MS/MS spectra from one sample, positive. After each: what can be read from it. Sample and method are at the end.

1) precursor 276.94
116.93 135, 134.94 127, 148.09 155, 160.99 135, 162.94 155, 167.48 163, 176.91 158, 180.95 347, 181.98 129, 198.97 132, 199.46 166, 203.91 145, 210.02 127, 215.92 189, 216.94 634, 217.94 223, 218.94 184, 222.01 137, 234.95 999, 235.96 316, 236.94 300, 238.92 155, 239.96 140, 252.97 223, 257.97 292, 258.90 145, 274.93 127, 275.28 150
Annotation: Reads as inorganic or metal-containing ion. This scan alone may not settle the call. Observed at 261 s.

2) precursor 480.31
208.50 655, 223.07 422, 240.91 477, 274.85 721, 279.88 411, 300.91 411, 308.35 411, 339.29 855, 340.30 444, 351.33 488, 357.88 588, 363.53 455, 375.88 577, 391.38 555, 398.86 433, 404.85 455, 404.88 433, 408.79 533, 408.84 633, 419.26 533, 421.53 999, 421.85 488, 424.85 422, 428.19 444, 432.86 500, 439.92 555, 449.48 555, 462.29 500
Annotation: Ion formula probably C27H46NO4S+. The call may need more than this one scan. Observed at 329 s.

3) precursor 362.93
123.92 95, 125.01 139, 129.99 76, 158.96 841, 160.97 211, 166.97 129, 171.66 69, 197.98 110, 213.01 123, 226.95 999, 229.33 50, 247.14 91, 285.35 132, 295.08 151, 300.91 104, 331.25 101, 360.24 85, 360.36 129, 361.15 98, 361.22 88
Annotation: Reads as inorganic or metal-containing ion. This scan alone may not settle the call. Observed at 733 s.

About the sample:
Study organism: Montastraea annularis
Mass spectrometer: maXis
Study design: Microbial isolates associated with the coral Montastraea annularis were profiled by mass spectrometry for molecular networking. The runs include isolate extracts, a media blank and a solvent blank.
Method: maXis
Dataset: M annularis microbial community isolates
